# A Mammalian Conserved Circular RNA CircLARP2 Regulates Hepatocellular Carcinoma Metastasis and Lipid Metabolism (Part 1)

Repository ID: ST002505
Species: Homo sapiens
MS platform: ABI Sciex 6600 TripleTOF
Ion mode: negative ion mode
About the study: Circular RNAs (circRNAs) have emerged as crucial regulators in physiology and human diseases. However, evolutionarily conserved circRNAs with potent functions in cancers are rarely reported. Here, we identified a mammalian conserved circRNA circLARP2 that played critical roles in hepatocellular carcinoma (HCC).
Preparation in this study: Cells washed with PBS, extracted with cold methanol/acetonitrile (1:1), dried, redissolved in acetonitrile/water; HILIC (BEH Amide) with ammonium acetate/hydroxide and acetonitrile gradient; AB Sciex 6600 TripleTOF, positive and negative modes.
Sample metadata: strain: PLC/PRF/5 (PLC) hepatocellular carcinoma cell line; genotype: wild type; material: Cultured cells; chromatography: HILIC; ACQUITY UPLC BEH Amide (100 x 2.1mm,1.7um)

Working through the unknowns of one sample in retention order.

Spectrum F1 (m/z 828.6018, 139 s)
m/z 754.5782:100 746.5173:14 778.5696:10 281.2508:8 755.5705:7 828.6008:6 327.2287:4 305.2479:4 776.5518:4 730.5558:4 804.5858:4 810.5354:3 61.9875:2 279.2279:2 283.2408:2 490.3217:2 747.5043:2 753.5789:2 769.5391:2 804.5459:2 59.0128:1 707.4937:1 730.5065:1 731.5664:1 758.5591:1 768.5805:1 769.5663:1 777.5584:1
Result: Tentative composition C46H85NO9P-. What was isolated is the M+2 isotope of that ion. Estimated probability 0.57.

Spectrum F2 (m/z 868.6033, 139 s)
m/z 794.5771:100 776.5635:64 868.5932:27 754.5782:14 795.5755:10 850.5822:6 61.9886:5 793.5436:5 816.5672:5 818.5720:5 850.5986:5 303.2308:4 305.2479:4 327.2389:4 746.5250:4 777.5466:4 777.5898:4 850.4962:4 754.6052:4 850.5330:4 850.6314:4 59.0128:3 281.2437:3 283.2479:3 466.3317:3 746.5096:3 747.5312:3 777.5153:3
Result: Tentative composition C48H87NO10P-.

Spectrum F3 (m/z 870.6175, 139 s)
m/z 796.5825:100(C45H83NO8P-) 794.5652:48(C45H81NO8P-) 776.5635:16 281.2461:8 795.5676:8 868.6015:8 788.5049:6 797.5743:6(C45H82O9P-) 61.9864:5 850.5740:5 303.2357:3 307.2569:3 309.2749:3 746.5135:3 754.5551:3 754.5782:3 793.5634:3 794.0662:3 809.4956:3 818.5358:3 820.5592:3 850.6068:3 776.5048:3 87.0041:2 279.2185:2 283.2692:2 303.2112:2 747.4813:2
Result: Likely the lipid PC 38:3 (C46H86NO8P, [M+CH3COO]-). Estimated probability 0.75.

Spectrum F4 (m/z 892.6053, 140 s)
m/z 818.5640:100(C47H81NO8P-) 804.6017:44 804.5738:22 819.5653:18 796.5706:12 878.5897:9(C49H85NO10P-) 878.6271:9 819.5452:9 327.2389:7 796.5547:7(C44H79NO9P-) 796.6024:7(C49H83NO5P-) 870.6194:7 87.0107:5 788.5049:5 790.5264:5 794.6008:5(C46H85NO7P-) 805.5825:5 805.6183:5 817.5432:5(C47H78O9P-) 817.5673:5 833.5021:5 870.6609:5 804.5180:5(C45H75NO9P-) 804.6256:5(C48H87NO6P-) 59.0128:2 61.9875:2 281.2484:2 282.2532:2
Result: Tentative composition C50H87NO10P-. Estimated probability 0.58.

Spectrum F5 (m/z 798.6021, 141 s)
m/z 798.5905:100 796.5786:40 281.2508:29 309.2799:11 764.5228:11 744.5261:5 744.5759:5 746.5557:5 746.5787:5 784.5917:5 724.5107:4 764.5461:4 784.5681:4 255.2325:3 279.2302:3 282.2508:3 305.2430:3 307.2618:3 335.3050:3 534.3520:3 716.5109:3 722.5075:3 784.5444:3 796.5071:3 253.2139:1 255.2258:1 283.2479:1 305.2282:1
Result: Tentative composition C45H85NO8P-.

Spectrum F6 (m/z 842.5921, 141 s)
m/z 768.5532:100(C43H79NO8P-) 766.5328:25(C43H77NO8P-) 769.5663:6 279.2278:5 281.2461:3 305.2454:3 840.5838:2 840.5472:2 767.5407:2 303.2259:1 792.5385:1 255.2281:1 506.3120:1 740.5402:1 760.5147:1 783.5018:1 790.5264:1 840.5227:1
Result: Ion formula C46H85NO10P-; adduct and structure open. Class: Glycerophospholipids. A better scan would help confirm this. Estimated probability 0.96.

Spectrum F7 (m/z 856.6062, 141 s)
m/z 768.5493:100(C43H79NO8P-) 782.5699:27(C44H81NO8P-) 766.5445:16 769.5546:15 842.5853:13(C46H85NO10P-) 774.5326:6(C41H77NO10P-) 783.5609:6 856.6169:6 279.2255:4 281.2437:4 790.5421:4(C45H77NO8P-) 96.9594:3 141.0183:3 767.5330:3 774.5756:3 780.5626:3 783.5844:3 792.5385:3 796.5865:3 797.5226:3 797.5624:3 842.4752:3 59.0095:1 87.0120:1 88.0031:1 253.2184:1 255.2370:1 304.2275:1
Result: Likely the lipid PE 40:3 (C45H84NO8P, [M+CH3COO]-). Estimated probability 0.75.

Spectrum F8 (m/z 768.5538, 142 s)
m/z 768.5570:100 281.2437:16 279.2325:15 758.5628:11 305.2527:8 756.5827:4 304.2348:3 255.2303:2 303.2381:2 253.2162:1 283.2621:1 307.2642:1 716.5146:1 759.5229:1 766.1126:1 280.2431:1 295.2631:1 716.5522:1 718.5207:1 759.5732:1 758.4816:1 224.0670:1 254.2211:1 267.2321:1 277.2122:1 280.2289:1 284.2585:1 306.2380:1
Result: Ion formula C43H79NO8P-; adduct and structure open.

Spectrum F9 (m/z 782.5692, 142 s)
m/z 770.5723:100 281.2484:37(C18H33O2-) 771.5633:11 782.5738:7(precursor) 768.5570:3 506.3309:3 282.2437:2 768.5297:2 279.2349:1 488.3106:1 700.4808:1 730.5595:1
Result: Likely the lipid PC 36:3 (C44H82NO8P, [M-H]-). Estimated probability 0.71.

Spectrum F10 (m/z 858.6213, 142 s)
m/z 784.5837:100(C44H83NO8P-) 786.5331:43(C42H77NO10P-) 786.5647:27(C43H81NO9P-) 786.4819:26 770.5488:15(C46H77NO6P-) 786.5883:13 327.2312:11 785.5680:8(C44H82O9P-) 787.5226:8 281.2460:5 282.2531:5 699.5031:5 712.5032:5 730.5557:5 756.5556:5(C42H79NO8P-) 782.5502:5 785.6034:5(C45H86O8P-) 787.4832:5 87.0107:3 99.0110:3 141.0116:3 279.2302:3 283.2289:3 283.2431:3 295.2582:3 317.2004:3 327.2414:3 419.2585:3
Result: Tentative composition C47H89NO10P-. Class: Glycerophospholipids. Estimated probability 0.83.

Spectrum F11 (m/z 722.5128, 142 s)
m/z 722.5150:100(precursor) 303.2332:72(C20H31O2-) 436.2821:7 301.2155:5 720.4882:5 304.2348:4 259.2462:2 418.2694:1 302.2210:1
Result: Likely the lipid PE O-34:2 (C39H76NO7P, [M+Na-2H]-). Another ion of the same compound would help confirm this. Estimated probability 0.84.

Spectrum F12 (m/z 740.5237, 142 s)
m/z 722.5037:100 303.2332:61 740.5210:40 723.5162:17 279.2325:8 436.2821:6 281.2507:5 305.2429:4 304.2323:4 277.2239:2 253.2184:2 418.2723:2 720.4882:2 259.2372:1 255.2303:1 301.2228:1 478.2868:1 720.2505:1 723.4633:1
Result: Tentative composition C41H75NO8P-.

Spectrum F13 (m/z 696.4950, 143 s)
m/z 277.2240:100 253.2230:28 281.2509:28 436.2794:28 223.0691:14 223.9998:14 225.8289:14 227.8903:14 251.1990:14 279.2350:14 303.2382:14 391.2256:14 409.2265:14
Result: Ion formula C39H71NO7P-; adduct and structure open. A better scan would help confirm this.

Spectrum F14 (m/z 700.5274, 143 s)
m/z 700.5258:100(precursor) 281.2462:33(C18H33O2-) 253.2185:29(C16H29O2-) 255.2281:5 436.2823:5(C21H43NO6P-) 254.2212:4 696.4854:3 282.2485:2 277.2123:2 418.2466:2 464.3041:2 227.2057:1 251.1945:1 279.2209:1 696.4297:1 697.4980:1 140.0073:1 239.2322:1 256.2281:1 280.2291:1 417.2558:1 418.2753:1 435.2411:1 446.2856:1 696.4445:1 698.3110:1
Result: Ion C39H75NO7P-, likely [M-H]- of C39H76NO7P; structure open. Class: Glycerophospholipids. Estimated probability 0.94.

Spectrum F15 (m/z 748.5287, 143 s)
m/z 748.5268:100(precursor) 329.2501:18(C22H33O2-) 303.2333:10(C20H31O2-) 327.2313:6 328.2387:4 436.2853:3(C21H43NO6P-) 462.2898:2(C27H43O4P-•) 674.5154:2 330.2478:2 301.2132:1 283.2433:1(C21H31-) 730.5598:1 437.2808:1(C25H42O4P-) 730.5332:1 227.2035:1 285.2498:1 438.2892:1
Result: Likely the lipid PE O-38:6 (C43H76NO7P, [M-H]-). Estimated probability 0.86.
